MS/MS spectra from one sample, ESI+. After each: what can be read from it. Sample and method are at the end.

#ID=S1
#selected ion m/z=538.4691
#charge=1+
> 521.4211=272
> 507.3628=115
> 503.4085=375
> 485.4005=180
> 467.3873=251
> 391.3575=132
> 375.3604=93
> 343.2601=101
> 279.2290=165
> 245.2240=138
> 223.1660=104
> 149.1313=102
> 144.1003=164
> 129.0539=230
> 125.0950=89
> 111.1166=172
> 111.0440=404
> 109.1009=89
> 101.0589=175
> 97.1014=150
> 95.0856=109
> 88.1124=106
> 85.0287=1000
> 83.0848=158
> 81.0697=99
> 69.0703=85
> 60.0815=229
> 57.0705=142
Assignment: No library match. Formula: undetermined. Fragments with one fitting formula: 111.1166 C8H15+, 109.1009 C8H13+, 97.1014 C7H13+, 95.0856 C7H11+, 88.1124 C5H14N+, 85.0287 C4H5O2+, 83.0848 C6H11+, 81.0697 C6H9+, 69.0703 C5H9+, 60.0815 C3H10N+, 57.0705 C4H9+. Often a marker: 85.0287 (the acylcarnitine marker); isomers are possible.

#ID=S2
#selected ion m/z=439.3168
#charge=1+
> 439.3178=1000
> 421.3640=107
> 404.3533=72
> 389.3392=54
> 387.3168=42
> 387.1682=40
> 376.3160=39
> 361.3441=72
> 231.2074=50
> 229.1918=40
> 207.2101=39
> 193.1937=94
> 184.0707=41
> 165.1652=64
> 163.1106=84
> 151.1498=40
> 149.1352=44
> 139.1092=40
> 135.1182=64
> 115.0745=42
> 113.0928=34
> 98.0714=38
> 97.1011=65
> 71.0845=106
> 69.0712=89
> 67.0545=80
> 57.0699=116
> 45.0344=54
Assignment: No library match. Formula: undetermined. Fragments with one fitting formula: 97.1011 C7H13+, 71.0845 C5H11+, 67.0545 C5H7+, 57.0699 C4H9+, 45.0344 C2H5O+.

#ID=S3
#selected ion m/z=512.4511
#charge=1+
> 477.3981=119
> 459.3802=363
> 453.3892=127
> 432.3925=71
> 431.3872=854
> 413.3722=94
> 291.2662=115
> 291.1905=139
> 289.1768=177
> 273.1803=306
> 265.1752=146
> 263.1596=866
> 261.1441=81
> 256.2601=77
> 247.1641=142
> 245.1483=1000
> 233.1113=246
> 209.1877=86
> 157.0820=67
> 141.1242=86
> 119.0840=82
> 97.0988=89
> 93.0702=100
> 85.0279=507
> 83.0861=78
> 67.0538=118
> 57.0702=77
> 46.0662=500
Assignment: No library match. Formula: undetermined. Fragments with one fitting formula: 93.0702 C7H9+, 85.0279 C4H5O2+, 83.0861 C6H11+, 67.0538 C5H7+, 57.0702 C4H9+, 46.0662 C2H8N+.

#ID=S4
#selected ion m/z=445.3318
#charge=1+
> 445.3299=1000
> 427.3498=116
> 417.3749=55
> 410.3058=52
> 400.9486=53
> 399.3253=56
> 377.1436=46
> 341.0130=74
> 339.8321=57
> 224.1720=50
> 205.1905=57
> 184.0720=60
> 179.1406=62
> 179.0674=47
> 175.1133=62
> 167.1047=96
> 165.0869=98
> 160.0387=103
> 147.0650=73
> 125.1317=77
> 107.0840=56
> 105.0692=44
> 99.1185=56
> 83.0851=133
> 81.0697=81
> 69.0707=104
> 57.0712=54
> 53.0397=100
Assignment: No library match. Formula: undetermined. Precursor loses CH2O2 to 399.3253. Fragments with one fitting formula: 125.1317 C9H17+, 105.0692 C8H9+, 83.0851 C6H11+, 81.0697 C6H9+, 69.0707 C5H9+.

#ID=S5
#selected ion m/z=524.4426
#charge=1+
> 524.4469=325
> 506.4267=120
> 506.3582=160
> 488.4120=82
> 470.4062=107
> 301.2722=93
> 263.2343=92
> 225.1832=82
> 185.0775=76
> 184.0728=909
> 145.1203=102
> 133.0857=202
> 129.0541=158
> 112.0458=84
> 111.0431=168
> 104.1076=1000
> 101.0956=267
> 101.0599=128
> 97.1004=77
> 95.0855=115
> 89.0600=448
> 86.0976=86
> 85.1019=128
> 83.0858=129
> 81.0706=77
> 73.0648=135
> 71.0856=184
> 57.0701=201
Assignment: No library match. Formula: undetermined. Fragments with one fitting formula: 104.1076 C5H14NO+, 97.1004 C7H13+, 95.0855 C7H11+, 89.0600 C4H9O2+, 85.1019 C6H13+, 83.0858 C6H11+, 81.0706 C6H9+, 71.0856 C5H11+, 57.0701 C4H9+. Often a marker: 104.1076 (choline), 89.0600 (polyethylene glycol unit); isomers are possible.

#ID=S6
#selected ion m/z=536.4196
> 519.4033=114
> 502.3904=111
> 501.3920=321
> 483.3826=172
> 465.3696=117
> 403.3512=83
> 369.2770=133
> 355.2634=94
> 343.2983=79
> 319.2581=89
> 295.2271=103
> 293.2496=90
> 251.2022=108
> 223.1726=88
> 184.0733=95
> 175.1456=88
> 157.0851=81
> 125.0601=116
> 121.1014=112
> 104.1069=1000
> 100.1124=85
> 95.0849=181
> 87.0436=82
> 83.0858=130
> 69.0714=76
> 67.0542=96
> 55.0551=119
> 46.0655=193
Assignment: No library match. Formula: undetermined. Fragments with one fitting formula: 125.0601 C7H9O2+, 121.1014 C9H13+, 104.1069 C5H14NO+, 100.1124 C6H14N+, 95.0849 C7H11+, 87.0436 C4H7O2+, 83.0858 C6H11+, 67.0542 C5H7+, 55.0551 C4H7+, 46.0655 C2H8N+. Often a marker: 104.1069 (choline); isomers are possible.

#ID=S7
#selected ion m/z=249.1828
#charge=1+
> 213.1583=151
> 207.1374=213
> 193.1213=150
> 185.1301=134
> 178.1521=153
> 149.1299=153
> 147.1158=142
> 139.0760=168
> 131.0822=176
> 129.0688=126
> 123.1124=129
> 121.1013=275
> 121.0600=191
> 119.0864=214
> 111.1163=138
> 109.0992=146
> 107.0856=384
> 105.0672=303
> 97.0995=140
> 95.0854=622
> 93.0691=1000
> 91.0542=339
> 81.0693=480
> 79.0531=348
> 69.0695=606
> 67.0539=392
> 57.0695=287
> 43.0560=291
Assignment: Tentative composition C11H25N2O4+. The call may need more than this one scan.
Annotated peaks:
- 213.1583 C11H21N2O2+ (2 H2O lost)
- 139.0760 C8H11O2+ (C3H14N2O2 lost)
- 131.0822 C5H11N2O2+ (C6H14O2 lost)
- 129.0688 C10H9+ (CH16N2O4 lost)
- 121.1013 C9H13+ (C2H12N2O4 lost)
- 121.0600 C3H9N2O3+ (C8H16O lost)
- 119.0864 C9H11+ (C2H14N2O4 lost)
- 111.1163 C8H15+ (C3H10N2O4 lost)
- 107.0856 C8H11+ (C3H14N2O4 lost)
- 95.0854 C7H11+ (C4H14N2O4 lost)
- 93.0691 C7H9+ (C4H16N2O4 lost)
- 91.0542 C7H7+ (C4H18N2O4 lost)
- 81.0693 C6H9+ (C5H16N2O4 lost)
- 79.0531 C6H7+ (C5H18N2O4 lost)
- 69.0695 C5H9+ (C6H16N2O4 lost)
- 67.0539 C5H7+ (C6H18N2O4 lost)
- 57.0695 C4H9+ (C7H16N2O4 lost)

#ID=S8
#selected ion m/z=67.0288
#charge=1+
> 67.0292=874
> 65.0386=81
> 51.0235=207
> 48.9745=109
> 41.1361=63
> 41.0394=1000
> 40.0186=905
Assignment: Tentative composition C3H3N2+. Possibly formed in the source.

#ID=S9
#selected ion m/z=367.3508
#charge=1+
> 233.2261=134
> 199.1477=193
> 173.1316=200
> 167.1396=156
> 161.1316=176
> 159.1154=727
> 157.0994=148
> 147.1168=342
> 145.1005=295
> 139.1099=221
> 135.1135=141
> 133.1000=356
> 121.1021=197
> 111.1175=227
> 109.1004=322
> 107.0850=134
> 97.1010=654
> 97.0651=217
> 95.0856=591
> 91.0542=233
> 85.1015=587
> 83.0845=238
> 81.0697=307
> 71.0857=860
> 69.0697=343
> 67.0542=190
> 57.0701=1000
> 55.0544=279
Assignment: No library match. Formula: undetermined. Fragments with one fitting formula: 147.1168 C11H15+, 145.1005 C11H13+, 121.1021 C9H13+, 111.1175 C8H15+, 107.0850 C8H11+, 97.1010 C7H13+, 95.0856 C7H11+, 91.0542 C7H7+, 85.1015 C6H13+, 83.0845 C6H11+, 81.0697 C6H9+, 71.0857 C5H11+, 69.0697 C5H9+, 67.0542 C5H7+, 57.0701 C4H9+, 55.0544 C4H7+. Often a marker: 91.0542 (benzyl or tropylium); isomers are possible.

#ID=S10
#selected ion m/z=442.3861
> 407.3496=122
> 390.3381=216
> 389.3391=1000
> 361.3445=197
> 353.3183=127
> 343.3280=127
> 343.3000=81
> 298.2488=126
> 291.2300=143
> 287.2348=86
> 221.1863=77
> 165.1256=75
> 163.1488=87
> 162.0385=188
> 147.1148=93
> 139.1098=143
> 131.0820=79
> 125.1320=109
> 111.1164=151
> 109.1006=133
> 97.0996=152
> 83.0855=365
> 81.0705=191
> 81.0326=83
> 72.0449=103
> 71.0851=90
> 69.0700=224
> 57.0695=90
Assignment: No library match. Candidate ion formulas, none certain: C26H52NO4+ 0.28. Precursor loses H2O + NH3 to 407.3496. Fragments with one fitting formula: 163.1488 C12H19+, 125.1320 C9H17+, 111.1164 C8H15+, 109.1006 C8H13+, 83.0855 C6H11+, 81.0705 C6H9+, 72.0449 C3H6NO+, 71.0851 C5H11+, 69.0700 C5H9+, 57.0695 C4H9+.

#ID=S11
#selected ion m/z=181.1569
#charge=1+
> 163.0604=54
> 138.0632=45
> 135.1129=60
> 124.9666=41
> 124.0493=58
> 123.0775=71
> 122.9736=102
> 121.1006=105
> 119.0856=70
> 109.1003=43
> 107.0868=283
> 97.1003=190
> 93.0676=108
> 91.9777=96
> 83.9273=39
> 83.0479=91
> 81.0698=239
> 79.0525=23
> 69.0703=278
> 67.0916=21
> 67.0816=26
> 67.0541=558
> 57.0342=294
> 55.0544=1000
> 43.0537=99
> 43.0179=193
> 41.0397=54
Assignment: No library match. Formula: undetermined. Fragments with one fitting formula: 121.1006 C9H13+, 97.1003 C7H13+, 81.0698 C6H9+, 67.0541 C5H7+, 55.0544 C4H7+, 43.0537 C3H7+, 43.0179 C2H3O+.

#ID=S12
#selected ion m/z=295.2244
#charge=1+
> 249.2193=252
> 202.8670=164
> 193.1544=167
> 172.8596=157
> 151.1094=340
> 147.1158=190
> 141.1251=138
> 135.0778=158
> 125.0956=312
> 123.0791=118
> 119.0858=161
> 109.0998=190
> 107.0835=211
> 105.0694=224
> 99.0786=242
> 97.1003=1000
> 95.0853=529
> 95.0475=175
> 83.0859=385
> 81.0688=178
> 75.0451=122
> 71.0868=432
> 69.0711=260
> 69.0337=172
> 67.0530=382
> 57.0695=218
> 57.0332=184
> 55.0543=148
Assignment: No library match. Formula: undetermined. Precursor loses CH2O2 to 249.2193. Fragments with one fitting formula: 105.0694 C8H9+, 97.1003 C7H13+, 95.0853 C7H11+, 83.0859 C6H11+, 75.0451 C3H7O2+, 57.0695 C4H9+, 57.0332 C3H5O+, 55.0543 C4H7+.

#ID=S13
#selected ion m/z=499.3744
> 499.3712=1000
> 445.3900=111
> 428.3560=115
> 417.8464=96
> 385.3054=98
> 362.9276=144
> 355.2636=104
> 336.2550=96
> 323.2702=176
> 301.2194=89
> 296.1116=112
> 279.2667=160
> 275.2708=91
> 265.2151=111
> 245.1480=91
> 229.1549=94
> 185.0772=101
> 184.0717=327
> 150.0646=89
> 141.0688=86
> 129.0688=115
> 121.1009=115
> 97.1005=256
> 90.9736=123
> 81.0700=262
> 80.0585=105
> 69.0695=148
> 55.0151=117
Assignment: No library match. Formula: undetermined. Fragments with one fitting formula: 121.1009 C9H13+, 97.1005 C7H13+, 81.0700 C6H9+, 69.0695 C5H9+.

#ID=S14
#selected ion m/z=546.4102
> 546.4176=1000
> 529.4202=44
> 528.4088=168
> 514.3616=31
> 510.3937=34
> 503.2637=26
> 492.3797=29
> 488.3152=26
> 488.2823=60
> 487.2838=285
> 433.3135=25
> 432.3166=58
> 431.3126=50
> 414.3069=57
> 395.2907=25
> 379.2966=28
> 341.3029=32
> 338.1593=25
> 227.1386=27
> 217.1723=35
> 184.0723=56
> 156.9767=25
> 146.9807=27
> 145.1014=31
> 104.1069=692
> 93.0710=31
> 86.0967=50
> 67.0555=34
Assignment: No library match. Formula: undetermined. Fragments with one fitting formula: 104.1069 C5H14NO+, 86.0967 C5H12N+. Often a marker: 104.1069 (choline); isomers are possible.

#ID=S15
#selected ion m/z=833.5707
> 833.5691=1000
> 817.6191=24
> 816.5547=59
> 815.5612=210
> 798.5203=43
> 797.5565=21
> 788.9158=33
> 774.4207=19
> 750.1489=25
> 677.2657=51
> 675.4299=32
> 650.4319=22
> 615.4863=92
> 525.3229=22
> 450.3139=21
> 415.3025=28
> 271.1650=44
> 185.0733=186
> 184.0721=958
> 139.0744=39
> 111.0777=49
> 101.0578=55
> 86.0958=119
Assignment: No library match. Formula: undetermined. Precursor loses H2O to 815.5612. Fragments with one fitting formula: 86.0958 C5H12N+.

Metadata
Organism: Homo sapiens
Mass spectrometer: 6545 Q-TOF LC/MS
Title: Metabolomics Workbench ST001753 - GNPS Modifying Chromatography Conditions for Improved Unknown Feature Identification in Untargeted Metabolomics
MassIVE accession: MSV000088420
